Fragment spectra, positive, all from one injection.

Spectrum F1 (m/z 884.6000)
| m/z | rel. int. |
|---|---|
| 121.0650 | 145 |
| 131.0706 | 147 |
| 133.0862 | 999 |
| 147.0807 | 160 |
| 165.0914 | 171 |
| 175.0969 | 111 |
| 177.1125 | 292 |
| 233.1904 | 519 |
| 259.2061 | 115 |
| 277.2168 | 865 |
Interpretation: Likely formula C44H82O16 ([M+NH4]+, ion C44H86NO16+). Estimated probability 0.72. Retention time: 5.4 min.
Possible structures for C44H82O16 [M+NH4]+ (probability): CC(C)(C)CC(C)(C)c1ccc(OCCOCCOCCOCCOCCOCCOCCOCCOCCOCCOCCOCCOCCOCCOCCO)cc1 (0.42); CCCCCCCCc1ccc(OCCOCCOCCOCCOCCOCCOCCOCCOCCOCCOCCOCCOCCOCCOCCO)cc1 (0.12); something else (0.46)
Annotated peaks: 277.2168 C18H29O2+; 259.2061 C18H27O+; 233.1904 C16H25O+; 177.1125 C8H17O4+; 175.0969 C8H15O4+; 165.0914 C10H13O2+; 147.0807 C10H11O+; 133.0862 C6H13O3+; 131.0706 C6H11O3+; 121.0650 C8H9O+

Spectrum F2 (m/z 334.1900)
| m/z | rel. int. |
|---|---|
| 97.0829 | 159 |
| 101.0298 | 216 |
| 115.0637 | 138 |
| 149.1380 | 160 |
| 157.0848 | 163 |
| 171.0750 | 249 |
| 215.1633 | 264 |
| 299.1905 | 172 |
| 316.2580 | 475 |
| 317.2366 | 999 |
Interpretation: Not annotated. Retention time: 7.3 min.

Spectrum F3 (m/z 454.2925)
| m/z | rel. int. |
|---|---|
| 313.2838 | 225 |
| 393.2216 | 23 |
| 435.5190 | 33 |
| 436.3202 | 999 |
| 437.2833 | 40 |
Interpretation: Ion formula C21H45NO7P+; adduct and structure open. A better scan would help confirm this. Much of the strong signal is not assigned to this ion. Retention time: 7.9 min.

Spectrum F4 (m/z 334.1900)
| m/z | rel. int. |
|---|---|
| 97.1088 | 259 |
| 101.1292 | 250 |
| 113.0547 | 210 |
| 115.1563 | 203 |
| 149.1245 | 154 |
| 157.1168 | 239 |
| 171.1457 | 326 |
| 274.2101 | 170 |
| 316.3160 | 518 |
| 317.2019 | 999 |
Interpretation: No annotation. Retention time: 5.1 min.

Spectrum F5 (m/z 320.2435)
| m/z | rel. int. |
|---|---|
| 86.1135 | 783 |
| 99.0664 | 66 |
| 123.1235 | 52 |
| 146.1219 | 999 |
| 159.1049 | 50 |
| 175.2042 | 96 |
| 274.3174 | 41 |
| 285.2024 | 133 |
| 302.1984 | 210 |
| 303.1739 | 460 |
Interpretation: Best ion formula, uncertain: C16H34NO5+. A better scan would help confirm this. Retention time: 2.9 min.

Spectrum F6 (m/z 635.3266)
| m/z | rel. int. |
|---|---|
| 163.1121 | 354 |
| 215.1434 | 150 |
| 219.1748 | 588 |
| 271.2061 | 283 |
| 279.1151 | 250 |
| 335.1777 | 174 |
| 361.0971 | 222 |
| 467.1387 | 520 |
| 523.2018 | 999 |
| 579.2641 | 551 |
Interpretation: Losses from the precursor: C4H8 to 579.2641. Small ions: 163.1121 C11H15O+. Ranked ion formulas (unconfirmed): C34H53O7P2+ (score 0.20, explains 100%). Retention time: 10.5 min.

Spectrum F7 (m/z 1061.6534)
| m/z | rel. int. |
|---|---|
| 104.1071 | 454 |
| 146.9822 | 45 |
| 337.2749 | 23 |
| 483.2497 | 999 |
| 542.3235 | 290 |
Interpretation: Best ion formula, uncertain: C52H100N2NaO14P2+. A better scan would help confirm this. Estimated probability 0.89. Retention time: 6.9 min.
Annotated peaks: 146.9822 C2H5NaO4P+; 104.1071 C5H14NO+

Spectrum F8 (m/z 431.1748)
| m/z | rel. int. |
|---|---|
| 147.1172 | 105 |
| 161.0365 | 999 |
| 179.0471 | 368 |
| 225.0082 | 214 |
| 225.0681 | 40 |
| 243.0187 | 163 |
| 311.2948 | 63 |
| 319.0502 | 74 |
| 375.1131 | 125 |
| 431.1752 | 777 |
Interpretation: Best ion formula, uncertain: C20H33O6P2+. Estimated probability 0.52. Retention time: 10.0 min.
Possible structures for C20H32O6P2 [M+H]+ (probability): COP1OCC2(CO1)COP(Oc1ccc(C(C)(C)C)cc1C(C)(C)C)OC2 (in silico) (0.18); something else (0.82)
Annotated peaks: 431.1752 C20H33O6P2+ (precursor); 375.1131 C16H25O6P2+ (loss of C4H8); 319.0502 C12H17O6P2+; 243.0187 C6H13O6P2+; 225.0681 C11H14O3P+; 225.0082 C6H11O5P2+; 161.0365 C6H10O3P+; 147.1172 C11H15+

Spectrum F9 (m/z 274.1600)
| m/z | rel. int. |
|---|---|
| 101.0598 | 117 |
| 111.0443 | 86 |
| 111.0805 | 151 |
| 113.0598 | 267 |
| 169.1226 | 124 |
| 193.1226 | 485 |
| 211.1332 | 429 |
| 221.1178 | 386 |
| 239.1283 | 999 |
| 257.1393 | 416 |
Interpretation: Small ions: 169.1226 C10H17O2+, 113.0598 C6H9O2+, 111.0805 C7H11O+, 111.0443 C6H7O2+, 101.0598 C5H9O2+. Retention time: 1.2 min.

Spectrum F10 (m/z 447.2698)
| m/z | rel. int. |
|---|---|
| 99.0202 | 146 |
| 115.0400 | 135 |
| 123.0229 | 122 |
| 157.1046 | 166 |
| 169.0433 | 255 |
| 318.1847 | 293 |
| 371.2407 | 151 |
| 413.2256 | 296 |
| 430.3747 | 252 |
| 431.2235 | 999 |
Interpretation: Not annotated. Retention time: 1.3 min.

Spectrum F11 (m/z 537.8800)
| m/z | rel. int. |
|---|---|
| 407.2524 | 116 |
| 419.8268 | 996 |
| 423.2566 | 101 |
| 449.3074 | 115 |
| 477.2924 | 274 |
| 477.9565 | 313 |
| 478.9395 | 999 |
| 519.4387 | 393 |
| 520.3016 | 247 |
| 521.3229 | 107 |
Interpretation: Reads as inorganic or metal-containing ion. A better scan would help confirm this. Estimated probability 0.78. Retention time: 9.9 min.

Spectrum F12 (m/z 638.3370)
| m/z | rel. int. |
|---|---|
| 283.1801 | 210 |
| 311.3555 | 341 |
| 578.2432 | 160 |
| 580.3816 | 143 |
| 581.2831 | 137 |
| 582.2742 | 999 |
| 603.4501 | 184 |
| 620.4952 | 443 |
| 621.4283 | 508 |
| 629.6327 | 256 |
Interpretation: Best ion formula, uncertain: C33H54NO7P2+. Another ion of the same compound would help confirm this. Retention time: 13.1 min.

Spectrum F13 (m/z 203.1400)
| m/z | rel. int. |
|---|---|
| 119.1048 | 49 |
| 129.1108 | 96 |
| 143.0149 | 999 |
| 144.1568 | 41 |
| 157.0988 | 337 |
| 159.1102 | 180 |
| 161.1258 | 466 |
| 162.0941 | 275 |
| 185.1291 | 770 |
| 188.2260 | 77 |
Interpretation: Losses from the precursor: H2O to 185.1291, C2H6O to 157.0988. Retention time: 14.5 min.

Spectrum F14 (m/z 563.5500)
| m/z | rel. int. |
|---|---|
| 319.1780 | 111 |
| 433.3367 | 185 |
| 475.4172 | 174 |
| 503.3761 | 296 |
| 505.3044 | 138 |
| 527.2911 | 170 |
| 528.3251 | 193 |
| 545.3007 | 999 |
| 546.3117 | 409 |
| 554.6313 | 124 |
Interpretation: Best ion formula, uncertain: C36H71N2O2+. A better scan would help confirm this. Retention time: 9.8 min.

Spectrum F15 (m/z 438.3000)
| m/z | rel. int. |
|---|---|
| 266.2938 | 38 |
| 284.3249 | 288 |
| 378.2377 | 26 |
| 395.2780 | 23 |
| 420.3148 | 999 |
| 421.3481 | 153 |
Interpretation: Ion formula C21H45NO6P+; adduct and structure open. A better scan would help confirm this. Much of the strong signal is not assigned to this ion. Retention time: 8.5 min.

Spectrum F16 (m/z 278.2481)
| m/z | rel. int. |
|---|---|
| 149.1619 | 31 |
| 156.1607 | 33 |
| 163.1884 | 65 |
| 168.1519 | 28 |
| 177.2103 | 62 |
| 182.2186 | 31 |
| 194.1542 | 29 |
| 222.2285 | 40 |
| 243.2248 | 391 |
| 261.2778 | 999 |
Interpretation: Ion formula C18H32NO+; adduct and structure open. A better scan would help confirm this. Much of the strong signal is not assigned to this ion. Retention time: 7.5 min.

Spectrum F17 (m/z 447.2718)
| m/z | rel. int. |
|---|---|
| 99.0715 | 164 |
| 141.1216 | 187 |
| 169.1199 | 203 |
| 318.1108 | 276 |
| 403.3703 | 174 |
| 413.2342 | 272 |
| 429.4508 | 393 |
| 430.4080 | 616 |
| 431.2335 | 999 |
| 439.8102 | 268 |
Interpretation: Not annotated. Retention time: 7.2 min.

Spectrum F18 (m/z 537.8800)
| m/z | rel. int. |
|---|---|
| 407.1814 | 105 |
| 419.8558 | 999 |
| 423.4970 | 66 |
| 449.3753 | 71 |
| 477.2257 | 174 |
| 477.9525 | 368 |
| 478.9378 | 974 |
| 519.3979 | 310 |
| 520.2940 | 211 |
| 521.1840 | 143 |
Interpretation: Reads as inorganic or metal-containing ion. A better scan would help confirm this. Estimated probability 0.78. Retention time: 12.6 min.

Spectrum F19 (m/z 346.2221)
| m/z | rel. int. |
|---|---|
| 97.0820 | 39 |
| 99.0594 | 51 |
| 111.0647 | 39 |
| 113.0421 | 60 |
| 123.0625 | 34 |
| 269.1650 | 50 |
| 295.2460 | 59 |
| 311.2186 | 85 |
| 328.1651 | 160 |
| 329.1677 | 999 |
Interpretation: Ion formula C17H32NO6+; adduct and structure open. A better scan would help confirm this. Much of the strong signal is not assigned to this ion. Retention time: 5.1 min.

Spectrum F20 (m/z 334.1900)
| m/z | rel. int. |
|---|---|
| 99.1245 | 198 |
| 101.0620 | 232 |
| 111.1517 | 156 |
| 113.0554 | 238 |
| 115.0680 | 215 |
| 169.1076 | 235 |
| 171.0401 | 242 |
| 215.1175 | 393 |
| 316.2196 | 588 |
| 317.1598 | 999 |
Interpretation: Unknown. Retention time: 16.2 min.

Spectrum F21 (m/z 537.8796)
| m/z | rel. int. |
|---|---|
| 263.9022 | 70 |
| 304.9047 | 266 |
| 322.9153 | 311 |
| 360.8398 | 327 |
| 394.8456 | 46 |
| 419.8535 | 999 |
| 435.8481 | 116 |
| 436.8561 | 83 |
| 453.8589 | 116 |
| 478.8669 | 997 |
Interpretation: Reads as inorganic or metal-containing ion. Estimated probability 0.80. Retention time: 10.6 min.

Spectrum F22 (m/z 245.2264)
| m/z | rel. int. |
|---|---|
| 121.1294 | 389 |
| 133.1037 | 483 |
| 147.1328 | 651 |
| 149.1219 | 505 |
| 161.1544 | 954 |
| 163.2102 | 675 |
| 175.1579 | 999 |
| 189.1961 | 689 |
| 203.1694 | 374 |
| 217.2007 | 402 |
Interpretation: Ion formula C18H29+; adduct and structure open. May be an in-source fragment. Much of the strong signal is not assigned to this ion. Retention time: 8.4 min.

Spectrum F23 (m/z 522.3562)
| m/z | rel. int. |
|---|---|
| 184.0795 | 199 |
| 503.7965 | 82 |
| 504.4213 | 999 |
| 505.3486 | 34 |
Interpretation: Best ion formula, uncertain: C26H53NO7P+. A better scan would help confirm this. Much of the strong signal is not assigned to this ion. Retention time: 8.2 min.

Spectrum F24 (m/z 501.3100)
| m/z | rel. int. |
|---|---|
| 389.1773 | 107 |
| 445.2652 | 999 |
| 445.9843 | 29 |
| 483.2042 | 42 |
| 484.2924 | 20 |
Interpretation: Best ion formula, uncertain: C30H46O4P+. A better scan would help confirm this. Retention time: 11.6 min.

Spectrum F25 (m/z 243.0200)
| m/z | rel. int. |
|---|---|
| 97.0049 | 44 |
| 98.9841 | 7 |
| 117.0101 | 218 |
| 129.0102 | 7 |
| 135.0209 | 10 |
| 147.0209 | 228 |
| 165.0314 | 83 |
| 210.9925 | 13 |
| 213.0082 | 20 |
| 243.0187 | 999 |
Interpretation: Reads as calcium adduct ion (CaC11H9NO3+). Estimated probability 0.65. Retention time: 6.4 min.

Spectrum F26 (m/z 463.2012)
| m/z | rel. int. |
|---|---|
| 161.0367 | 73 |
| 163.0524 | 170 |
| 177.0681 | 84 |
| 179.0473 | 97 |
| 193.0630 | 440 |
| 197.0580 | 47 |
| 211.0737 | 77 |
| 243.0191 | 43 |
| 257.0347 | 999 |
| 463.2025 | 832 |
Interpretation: Ranked ion formulas (unconfirmed): C21H37O7P2+ (score 0.30, explains 100%). Retention time: 8.0 min.

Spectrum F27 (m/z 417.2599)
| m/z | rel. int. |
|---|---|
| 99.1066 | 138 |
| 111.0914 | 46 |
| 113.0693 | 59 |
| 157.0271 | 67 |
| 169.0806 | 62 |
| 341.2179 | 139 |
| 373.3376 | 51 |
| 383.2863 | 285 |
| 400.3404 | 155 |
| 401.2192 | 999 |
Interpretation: Best ion formula, uncertain: C23H38NaO5+. A better scan would help confirm this. Much of the strong signal is not assigned to this ion. Retention time: 1.1 min.

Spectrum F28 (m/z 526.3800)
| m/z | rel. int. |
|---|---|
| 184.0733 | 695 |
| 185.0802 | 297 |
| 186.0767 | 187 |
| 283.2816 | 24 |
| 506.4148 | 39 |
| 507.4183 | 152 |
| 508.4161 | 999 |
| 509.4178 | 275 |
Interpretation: Ion formula C26H55NO7P+; adduct and structure open. The selected precursor is its M+2 isotope peak. Retention time: 8.9 min.

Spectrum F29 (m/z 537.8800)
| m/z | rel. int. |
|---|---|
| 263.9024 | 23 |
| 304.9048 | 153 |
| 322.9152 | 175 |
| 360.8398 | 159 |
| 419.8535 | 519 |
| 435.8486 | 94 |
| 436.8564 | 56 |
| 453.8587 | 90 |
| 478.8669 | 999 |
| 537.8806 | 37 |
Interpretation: Reads as inorganic or metal-containing ion. Estimated probability 0.80. Retention time: 14.3 min.

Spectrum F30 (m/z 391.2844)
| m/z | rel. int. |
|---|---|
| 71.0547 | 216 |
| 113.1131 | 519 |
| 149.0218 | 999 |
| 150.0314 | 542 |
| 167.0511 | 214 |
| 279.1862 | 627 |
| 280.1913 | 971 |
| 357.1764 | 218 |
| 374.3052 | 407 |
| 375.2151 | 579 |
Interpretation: Best ion formula, uncertain: C24H39O4+. A better scan would help confirm this. Much of the strong signal is not assigned to this ion. Retention time: 16.4 min.

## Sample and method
Sample origin: Homo sapiens
Instrument: LTQ Velos ETD
Material: blood plasma
Method: LC-MS/MS lipidomics, positive mode
Title: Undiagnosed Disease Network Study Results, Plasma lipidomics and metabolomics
